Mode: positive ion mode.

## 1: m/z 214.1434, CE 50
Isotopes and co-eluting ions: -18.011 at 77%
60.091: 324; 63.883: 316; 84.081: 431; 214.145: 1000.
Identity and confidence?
Ion C11H20NO3+, likely [M+H]+ of C11H19NO3; structure open. Eluted at 5.7 min.

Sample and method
Species: Homo sapiens (uninfected)
MS platform: Thermo Orbitrap Exploris 240
Material: red blood cells
Time: 12 h
Dose: 41 µM
Health: uninfected
Sample: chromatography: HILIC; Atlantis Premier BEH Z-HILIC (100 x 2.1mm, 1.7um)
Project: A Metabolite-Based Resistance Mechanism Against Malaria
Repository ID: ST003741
